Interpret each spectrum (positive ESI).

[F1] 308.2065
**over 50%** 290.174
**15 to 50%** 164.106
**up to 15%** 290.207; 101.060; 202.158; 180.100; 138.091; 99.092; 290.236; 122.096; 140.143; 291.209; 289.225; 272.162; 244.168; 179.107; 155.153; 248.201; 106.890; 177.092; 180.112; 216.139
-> Small ions: 140.143 C9H18N+, 99.092 C5H11N2+. Tentative formulas, best first: C14H30NO6+ 0.42; C15H26N5O2+ 0.08. Elutes at 5.2 min.

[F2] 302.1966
**over 50%** 102.091 [C5H12NO+]; 275.175; 99.044 [C5H7O2+]; 142.122 [C8H16NO+ (loss of C7H12O4)]; 123.117 [C9H15+ (loss of C6H13NO5)]; 124.112 [C8H14N+ (loss of C7H14O5)]
**15 to 50%** 113.060 [C6H9O2+ (loss of C9H19NO3)]; 97.065 [C6H9O+]; 256.213; 115.075 [C6H11O2+ (loss of C9H17NO3)]; 268.191; 123.081 [C8H11O+ (loss of C7H17NO4)]; 127.075 [C7H11O2+ (loss of C8H17NO3)]; 132.101 [C6H14NO2+ (loss of C9H14O3)]; 157.086 [C8H13O3+ (loss of C7H15NO2)]; 213.123; 202.179 [C11H24NO2+ (loss of C4H4O3)]; 184.169 [C11H22NO+ (loss of C4H6O4)]; 267.161 [C15H23O4+ (loss of H2O + NH3)]; 116.107 [C6H14NO+ (loss of C9H14O4)]; 139.076 [C8H11O2+ (loss of C7H17NO3)]; 284.163
-> Tentative composition C15H28NO5+. Elutes at 5.1 min.

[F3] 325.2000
**over 50%** 325.197 [precursor]; 193.083 [C9H14NaO3+ (loss of C7H16O2)]
**15 to 50%** 183.062 [C7H12NaO4+ (loss of C9H18O)]; 181.083 [C8H14NaO3+ (loss of C8H16O2)]
**up to 15%** 209.078 [C9H14NaO4+ (loss of C7H16O)]; 123.080 [C8H11O+]; 165.088 [C8H14NaO2+ (loss of C8H16O3)]; 137.096 [C9H13O+ (loss of C7H17NaO4)]; 109.101 [C8H13+]; 251.125 [C12H20NaO4+ (loss of C4H10O)]; 113.060 [C6H9O2+]; 121.101 [C9H13+]; 261.145; 249.146 [C13H22NaO3+ (loss of C3H8O2)]; 293.171 [C15H26NaO4+ (loss of CH4O)]; 95.086 [C7H11+]; 150.065; 140.143; 207.099 [C10H16NaO3+ (loss of C6H14O2)]; 138.128; 123.117 [C9H15+]; 111.080 [C7H11O+]
-> Tentative composition C16H30NaO5+. This spectrum alone may not be enough to confirm it. Elutes at 5.1 min.

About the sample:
Organism or sample type: Homo sapiens
Mass spectrometer: LTQ Orbitrap Velos
Preparation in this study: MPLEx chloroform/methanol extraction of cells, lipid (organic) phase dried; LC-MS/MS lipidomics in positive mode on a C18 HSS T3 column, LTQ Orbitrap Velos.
Treatment: mock infection (control)
Time: 24 h
Method: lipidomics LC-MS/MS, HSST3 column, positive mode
Material: primary lung fibroblasts
Dataset: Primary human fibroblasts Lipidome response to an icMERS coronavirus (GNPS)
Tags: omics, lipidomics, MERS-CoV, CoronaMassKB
